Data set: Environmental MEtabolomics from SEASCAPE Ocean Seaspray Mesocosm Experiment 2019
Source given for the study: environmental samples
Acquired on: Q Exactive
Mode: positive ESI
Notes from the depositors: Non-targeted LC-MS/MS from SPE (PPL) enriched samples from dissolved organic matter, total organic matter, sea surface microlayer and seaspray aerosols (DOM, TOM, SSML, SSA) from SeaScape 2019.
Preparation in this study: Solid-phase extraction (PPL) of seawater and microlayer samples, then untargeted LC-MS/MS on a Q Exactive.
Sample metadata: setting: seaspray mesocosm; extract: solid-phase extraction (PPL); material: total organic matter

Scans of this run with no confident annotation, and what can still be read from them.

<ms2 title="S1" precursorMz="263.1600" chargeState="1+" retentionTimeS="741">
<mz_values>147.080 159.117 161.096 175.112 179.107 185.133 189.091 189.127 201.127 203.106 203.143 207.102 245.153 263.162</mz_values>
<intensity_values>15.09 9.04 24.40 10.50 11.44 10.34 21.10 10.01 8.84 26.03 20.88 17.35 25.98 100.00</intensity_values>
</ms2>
No annotation.

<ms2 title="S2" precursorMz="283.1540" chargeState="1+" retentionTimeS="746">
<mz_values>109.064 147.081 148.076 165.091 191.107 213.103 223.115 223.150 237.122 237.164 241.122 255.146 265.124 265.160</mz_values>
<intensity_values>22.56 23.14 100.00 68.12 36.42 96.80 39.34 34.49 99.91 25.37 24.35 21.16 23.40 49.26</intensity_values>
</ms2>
The ion is C15H23O5+. This scan alone may not settle the call.

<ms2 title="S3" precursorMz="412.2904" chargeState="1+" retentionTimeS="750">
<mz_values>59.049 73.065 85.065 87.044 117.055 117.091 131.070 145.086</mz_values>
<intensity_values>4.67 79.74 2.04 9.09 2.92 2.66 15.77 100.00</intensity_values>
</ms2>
Ion formula probably C19H42NO8+.
Fragment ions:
  m/z 145.086 C7H13O3+
  m/z 131.070 C6H11O3+
  m/z 87.044 C4H7O2+
  m/z 73.065 C4H9O+
  m/z 59.049 C3H7O+

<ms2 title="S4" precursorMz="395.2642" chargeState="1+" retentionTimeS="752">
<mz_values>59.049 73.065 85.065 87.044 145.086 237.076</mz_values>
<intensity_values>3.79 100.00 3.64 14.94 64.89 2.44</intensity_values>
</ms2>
Ion formula probably C19H39O8+.
Fragment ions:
  m/z 145.086 C7H13O3+
  m/z 87.044 C4H7O2+
  m/z 73.065 C4H9O+

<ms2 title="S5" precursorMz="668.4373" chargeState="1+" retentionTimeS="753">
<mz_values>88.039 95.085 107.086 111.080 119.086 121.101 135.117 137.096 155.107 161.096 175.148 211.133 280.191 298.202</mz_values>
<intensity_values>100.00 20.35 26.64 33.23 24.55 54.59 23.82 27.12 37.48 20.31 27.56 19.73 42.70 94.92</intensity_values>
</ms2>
Ion formula probably C36H62NO10+.
Fragment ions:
  m/z 298.202 C16H28NO4+
  m/z 280.191 C16H26NO3+
  m/z 211.133 C12H19O3+
  m/z 175.148 C13H19+
  m/z 161.096 C11H13O+
  m/z 155.107 C9H15O2+
  m/z 137.096 C9H13O+
  m/z 135.117 C10H15+
  m/z 121.101 C9H13+
  m/z 119.086 C9H11+
  m/z 111.080 C7H11O+
  m/z 107.086 C8H11+
  m/z 95.085 C7H11+
  m/z 88.039 C3H6NO2+

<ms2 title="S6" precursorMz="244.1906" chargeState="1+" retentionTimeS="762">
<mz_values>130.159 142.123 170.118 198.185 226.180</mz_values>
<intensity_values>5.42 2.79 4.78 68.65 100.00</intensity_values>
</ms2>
Tentatively 5-(dibutylamino)-5-oxopentanoic acid, CCCCN(CCCC)C(=O)CCCC(=O)O (C13H25NO3, [M+H]+).
Fragment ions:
  m/z 226.180 C13H24NO2+
  m/z 198.185 C12H24NO+
  m/z 170.118 C9H16NO2+
  m/z 130.159 C8H20N+
Chance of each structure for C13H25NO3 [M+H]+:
  5-(dibutylamino)-5-oxopentanoic acid, CCCCN(CCCC)C(=O)CCCC(=O)O (52%)
  5-[bis(2-methylpropyl)amino]-5-oxopentanoic acid, CC(C)CN(CC(C)C)C(=O)CCCC(=O)O (5%)
  none of these (43%)

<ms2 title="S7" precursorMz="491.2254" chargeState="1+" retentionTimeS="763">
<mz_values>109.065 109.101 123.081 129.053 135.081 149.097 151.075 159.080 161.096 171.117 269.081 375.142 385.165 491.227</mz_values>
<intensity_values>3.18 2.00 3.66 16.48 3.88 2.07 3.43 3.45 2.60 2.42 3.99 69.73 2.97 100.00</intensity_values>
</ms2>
Ion formula probably C24H36NaO9+.
Fragment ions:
  m/z 491.227 precursor
  m/z 385.165 C22H25O6+
  m/z 375.142 C18H24NaO7+
  m/z 269.081 C16H13O4+
  m/z 159.080 C11H11O+
  m/z 151.075 C9H11O2+
  m/z 135.081 C9H11O+
  m/z 129.053 C4H10NaO3+
  m/z 123.081 C8H11O+
  m/z 109.065 C7H9O+

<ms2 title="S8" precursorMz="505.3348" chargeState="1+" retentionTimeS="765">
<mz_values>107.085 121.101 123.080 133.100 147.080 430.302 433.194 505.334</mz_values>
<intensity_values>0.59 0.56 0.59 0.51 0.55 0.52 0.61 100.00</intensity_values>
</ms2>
The ion is C24H50NaO9+. This ion alone may not settle the call.
Fragment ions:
  m/z 505.334 precursor
  m/z 147.080 C10H11O+
  m/z 133.100 C10H13+
  m/z 123.080 C8H11O+
  m/z 121.101 C9H13+
  m/z 107.085 C8H11+

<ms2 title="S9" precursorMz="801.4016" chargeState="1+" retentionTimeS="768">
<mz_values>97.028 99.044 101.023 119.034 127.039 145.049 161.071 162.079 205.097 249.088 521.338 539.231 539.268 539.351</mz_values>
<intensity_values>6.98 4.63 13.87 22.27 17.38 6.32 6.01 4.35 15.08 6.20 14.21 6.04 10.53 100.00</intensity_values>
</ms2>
Fragments with one fitting formula: 145.049 C6H9O4+, 127.039 C6H7O3+, 119.034 C4H7O4+, 101.023 C4H5O3+, 97.028 C5H5O2+.

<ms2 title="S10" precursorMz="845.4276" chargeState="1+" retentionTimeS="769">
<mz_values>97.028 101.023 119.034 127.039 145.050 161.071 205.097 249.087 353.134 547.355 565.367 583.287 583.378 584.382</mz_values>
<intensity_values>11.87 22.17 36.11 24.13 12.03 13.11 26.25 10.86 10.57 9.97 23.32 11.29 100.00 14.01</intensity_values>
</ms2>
Fragments with one fitting formula: 145.050 C6H9O4+, 127.039 C6H7O3+, 119.034 C4H7O4+, 101.023 C4H5O3+, 97.028 C5H5O2+.

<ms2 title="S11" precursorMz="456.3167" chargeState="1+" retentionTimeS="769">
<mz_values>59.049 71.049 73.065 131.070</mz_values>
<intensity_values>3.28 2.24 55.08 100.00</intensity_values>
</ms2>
Ion C21H46NO9+, likely [M+NH4]+ of C21H42O9; structure open.
Fragment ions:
  m/z 131.070 C6H11O3+
  m/z 73.065 C4H9O+

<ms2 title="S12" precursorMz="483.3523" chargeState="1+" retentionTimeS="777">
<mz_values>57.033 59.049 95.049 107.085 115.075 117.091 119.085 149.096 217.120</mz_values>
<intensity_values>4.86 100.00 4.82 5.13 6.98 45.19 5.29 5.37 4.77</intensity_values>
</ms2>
Likely PPG (8), CC(O)COC(C)COC(C)COC(C)COC(C)COC(C)COC(C)COC(C)CO (C24H50O9, [M+H]+). Likely class: Organooxygen compounds.
Fragment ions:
  m/z 149.096 C10H13O+
  m/z 119.085 C9H11+
  m/z 117.091 C6H13O2+
  m/z 115.075 C6H11O2+
  m/z 107.085 C8H11+
  m/z 95.049 C6H7O+
  m/z 59.049 C3H7O+
  m/z 57.033 C3H5O+
Chance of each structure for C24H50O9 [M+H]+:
  PPG (8), CC(O)COC(C)COC(C)COC(C)COC(C)COC(C)COC(C)COC(C)CO (86%)
  none of these (14%)

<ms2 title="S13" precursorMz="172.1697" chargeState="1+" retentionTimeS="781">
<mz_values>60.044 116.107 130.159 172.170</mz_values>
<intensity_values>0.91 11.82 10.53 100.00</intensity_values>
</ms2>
Likely N,N-Dibutylacetamide, CCCCN(CCCC)C(C)=O (C10H21NO, [M+H]+).
Fragment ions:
  m/z 172.170 precursor
  m/z 130.159 C8H20N+
  m/z 116.107 C6H14NO+
  m/z 60.044 C2H6NO+
Chance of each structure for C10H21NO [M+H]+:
  N,N-Dibutylacetamide, CCCCN(CCCC)C(C)=O (71%)
  none of these (29%)

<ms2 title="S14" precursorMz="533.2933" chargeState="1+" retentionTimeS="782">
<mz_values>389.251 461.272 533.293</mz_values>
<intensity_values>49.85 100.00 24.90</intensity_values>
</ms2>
Ion C24H46NaO11+, likely [M+Na]+ of C24H46O11; structure open.
Fragment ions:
  m/z 533.293 precursor
  m/z 461.272 C21H42NaO9+
  m/z 389.251 C18H38NaO7+

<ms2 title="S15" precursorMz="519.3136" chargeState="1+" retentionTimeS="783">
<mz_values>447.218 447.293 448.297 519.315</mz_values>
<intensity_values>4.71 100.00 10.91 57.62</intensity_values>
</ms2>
Ion C24H48NaO10+, likely [M+Na]+ of C24H48O10; structure open.
Chance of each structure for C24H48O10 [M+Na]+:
  CC(O)COC(C)COC(C)COC(C)COC(C)COC(C)COC(C)COCCC(=O)O (22%)
  CC(O)COC(C)COC(C)COC(C)COC(C)COC(C)COC(C)COC(C)C(=O)O (in silico) (4%)
  CCCCCCCOCCOCCOCCOCCOCCOCCOCCOCCC(=O)O (3%)
  CC(CO)OCC(C)OCC(C)OCC(C)OCC(C)OCC(C)OCC(C)OCCC(=O)O (in silico) (3%)
  none of these (68%)

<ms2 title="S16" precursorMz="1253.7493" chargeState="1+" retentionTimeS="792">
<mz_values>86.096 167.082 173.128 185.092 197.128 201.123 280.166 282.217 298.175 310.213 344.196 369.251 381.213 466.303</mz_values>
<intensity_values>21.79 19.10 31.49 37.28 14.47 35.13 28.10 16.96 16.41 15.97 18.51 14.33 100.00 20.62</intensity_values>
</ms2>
Fragments with one fitting formula: 173.128 C8H17N2O2+, 167.082 C8H11N2O2+, 86.096 C5H12N+. Possible markers: 86.096 (leucine or isoleucine immonium).

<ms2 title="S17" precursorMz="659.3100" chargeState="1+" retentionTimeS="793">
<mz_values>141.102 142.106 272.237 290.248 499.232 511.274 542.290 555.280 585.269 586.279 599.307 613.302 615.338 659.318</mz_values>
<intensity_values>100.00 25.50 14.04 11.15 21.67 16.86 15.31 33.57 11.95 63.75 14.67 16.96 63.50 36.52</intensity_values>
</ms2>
Ion formula probably C36H43N4O8+. This scan alone may not settle the call.
Fragment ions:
  m/z 613.302 C35H41N4O6+
  m/z 586.279 C35H40NO7+
  m/z 585.269 C33H37N4O6+
  m/z 555.280 C29H39N4O7+
  m/z 542.290 C34H40NO5+
  m/z 290.248 C19H32NO+
  m/z 272.237 C19H30N+
  m/z 141.102 C7H13N2O+

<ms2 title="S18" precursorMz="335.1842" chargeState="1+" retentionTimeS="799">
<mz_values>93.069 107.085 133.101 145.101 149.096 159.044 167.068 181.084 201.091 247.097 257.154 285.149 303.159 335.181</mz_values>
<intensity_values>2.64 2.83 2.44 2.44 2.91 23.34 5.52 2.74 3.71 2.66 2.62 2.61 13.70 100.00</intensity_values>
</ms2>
Neutral losses: CH4O to 303.159. Tentative formulas, best first: C19H27O5+ (score 0.73, explains 74%). Assuming C19H27O5+: fragments: 303.159 C18H23O4+, 285.149 C18H21O3+, 257.154 C17H21O2+, 247.097 C14H15O4+, 201.091 C13H13O2+, 159.044 C10H7O2+, 149.096 C10H13O+, 145.101 C11H13+, 133.101 C10H13+, 107.085 C8H11+, 93.069 C7H9+.

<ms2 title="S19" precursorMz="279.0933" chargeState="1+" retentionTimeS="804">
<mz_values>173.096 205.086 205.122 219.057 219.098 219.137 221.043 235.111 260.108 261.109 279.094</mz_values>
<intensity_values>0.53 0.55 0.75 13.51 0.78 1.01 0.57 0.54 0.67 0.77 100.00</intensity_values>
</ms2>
The ion is C18H16OP+.

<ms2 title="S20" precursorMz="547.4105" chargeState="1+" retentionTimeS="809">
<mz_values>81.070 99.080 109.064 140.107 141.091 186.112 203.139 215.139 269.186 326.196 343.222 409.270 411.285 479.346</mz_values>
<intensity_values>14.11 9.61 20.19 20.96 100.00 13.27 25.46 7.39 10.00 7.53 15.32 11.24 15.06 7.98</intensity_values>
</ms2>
Ion C32H55N2O5+, likely [M+H]+ of C32H54N2O5; structure open.
Fragment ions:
  m/z 479.346 C27H47N2O5+
  m/z 411.285 C22H39N2O5+
  m/z 409.270 C22H37N2O5+
  m/z 343.222 C17H31N2O5+
  m/z 326.196 C17H28NO5+
  m/z 269.186 C14H25N2O3+
  m/z 215.139 C10H19N2O3+
  m/z 203.139 C9H19N2O3+
  m/z 186.112 C9H16NO3+
  m/z 141.091 C8H13O2+
  m/z 140.107 C8H14NO+
  m/z 109.064 C7H9O+
  m/z 99.080 C6H11O+
  m/z 81.070 C6H9+

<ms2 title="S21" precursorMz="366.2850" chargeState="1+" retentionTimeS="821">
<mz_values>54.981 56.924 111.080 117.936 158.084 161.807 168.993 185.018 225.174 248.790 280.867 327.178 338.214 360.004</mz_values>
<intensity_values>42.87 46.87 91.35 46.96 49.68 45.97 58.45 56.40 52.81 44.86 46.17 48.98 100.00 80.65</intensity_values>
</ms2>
The ion is C18H40NO6+. This scan alone may not settle the call.

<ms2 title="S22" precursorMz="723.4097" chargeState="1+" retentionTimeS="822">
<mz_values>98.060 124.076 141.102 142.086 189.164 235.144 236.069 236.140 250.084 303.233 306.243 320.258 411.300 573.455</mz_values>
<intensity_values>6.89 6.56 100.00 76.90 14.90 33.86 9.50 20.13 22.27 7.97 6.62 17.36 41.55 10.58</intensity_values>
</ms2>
Fragments with one fitting formula: 142.086 C7H12NO2+, 141.102 C7H13N2O+, 124.076 C7H10NO+, 98.060 C5H8NO+.

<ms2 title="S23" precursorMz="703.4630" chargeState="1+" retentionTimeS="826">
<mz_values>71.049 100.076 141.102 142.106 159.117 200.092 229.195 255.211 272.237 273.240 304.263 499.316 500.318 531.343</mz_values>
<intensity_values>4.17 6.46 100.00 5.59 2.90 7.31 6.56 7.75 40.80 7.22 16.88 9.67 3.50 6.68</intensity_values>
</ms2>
Fragments with one fitting formula: 141.102 C7H13N2O+, 100.076 C5H10NO+. Tentative formulas, best first: C38H63N4O8+ (score 0.37, explains 93%).

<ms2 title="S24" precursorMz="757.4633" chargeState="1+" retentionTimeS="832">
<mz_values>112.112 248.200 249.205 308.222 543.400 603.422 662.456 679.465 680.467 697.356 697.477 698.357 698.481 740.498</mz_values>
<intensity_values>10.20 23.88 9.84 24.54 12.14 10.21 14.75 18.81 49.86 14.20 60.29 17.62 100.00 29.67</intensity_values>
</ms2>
Ion formula probably C42H65N2O10+. This scan alone may not settle the call.

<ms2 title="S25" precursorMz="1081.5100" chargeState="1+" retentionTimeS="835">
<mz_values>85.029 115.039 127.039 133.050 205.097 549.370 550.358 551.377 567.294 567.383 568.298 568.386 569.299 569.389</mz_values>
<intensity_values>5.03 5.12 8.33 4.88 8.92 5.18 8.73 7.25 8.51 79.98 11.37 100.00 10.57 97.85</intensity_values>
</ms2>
Fragments with one fitting formula: 127.039 C6H7O3+, 115.039 C5H7O3+, 85.029 C4H5O2+.

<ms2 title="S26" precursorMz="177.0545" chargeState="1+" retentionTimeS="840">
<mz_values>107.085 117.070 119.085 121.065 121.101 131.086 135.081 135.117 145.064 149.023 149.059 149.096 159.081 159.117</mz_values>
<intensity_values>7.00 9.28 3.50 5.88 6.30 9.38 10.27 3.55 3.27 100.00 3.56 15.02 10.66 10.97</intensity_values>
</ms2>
Tentatively Monoethyl phthalate, CCOC(=O)c1ccccc1C(=O)O (C10H10O4, [M+H-H2O]+).
Fragment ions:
  m/z 149.023 C8H5O3+
  m/z 121.065 C8H9O+
Chance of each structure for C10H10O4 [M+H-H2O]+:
  Monoethyl phthalate, CCOC(=O)c1ccccc1C(=O)O (64%)
  none of these (36%)

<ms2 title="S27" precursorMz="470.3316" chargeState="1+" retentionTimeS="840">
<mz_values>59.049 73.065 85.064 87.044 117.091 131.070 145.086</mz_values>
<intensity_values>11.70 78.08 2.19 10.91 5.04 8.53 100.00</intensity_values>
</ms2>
Ion C22H48NO9+, likely [M+NH4]+ of C22H44O9; structure open.
Fragment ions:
  m/z 145.086 C7H13O3+
  m/z 131.070 C6H11O3+
  m/z 117.091 C6H13O2+
  m/z 87.044 C4H7O2+
  m/z 73.065 C4H9O+
  m/z 59.049 C3H7O+

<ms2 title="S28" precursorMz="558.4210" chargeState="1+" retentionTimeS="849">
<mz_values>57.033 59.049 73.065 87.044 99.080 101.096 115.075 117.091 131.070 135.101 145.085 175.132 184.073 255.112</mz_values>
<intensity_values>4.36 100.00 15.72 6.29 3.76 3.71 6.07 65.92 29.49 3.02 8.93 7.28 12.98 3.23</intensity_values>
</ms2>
Likely PPG (9), CC(O)COC(C)COC(C)COC(C)COC(C)COC(C)COC(C)COC(C)COC(C)CO (C27H56O10, [M+NH4]+).
Fragment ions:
  m/z 184.073 C9H12O4+•
  m/z 145.085 C7H13O3+
  m/z 131.070 C6H11O3+
  m/z 117.091 C6H13O2+
  m/z 115.075 C6H11O2+
  m/z 87.044 C4H7O2+
  m/z 73.065 C4H9O+
  m/z 59.049 C3H7O+
  m/z 57.033 C3H5O+
Chance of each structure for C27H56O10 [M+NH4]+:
  PPG (9), CC(O)COC(C)COC(C)COC(C)COC(C)COC(C)COC(C)COC(C)COC(C)CO (76%)
  none of these (24%)

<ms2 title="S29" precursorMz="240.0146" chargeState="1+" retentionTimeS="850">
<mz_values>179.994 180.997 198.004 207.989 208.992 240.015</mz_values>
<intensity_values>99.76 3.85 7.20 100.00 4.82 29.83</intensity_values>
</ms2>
Likely methyl 2-(1,3-benzothiazol-2-ylsulfanyl)acetate, COC(=O)CSc1nc2ccccc2s1 (C10H9NO2S2, [M+H]+). Likely class: Benzothiazoles.
Fragment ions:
  m/z 240.015 precursor
  m/z 207.989 C9H6NOS2+
  m/z 198.004 C8H8NOS2+
  m/z 179.994 C8H6NS2+
Chance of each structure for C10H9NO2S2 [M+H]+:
  methyl 2-(1,3-benzothiazol-2-ylsulfanyl)acetate, COC(=O)CSc1nc2ccccc2s1 (80%)
  none of these (20%)
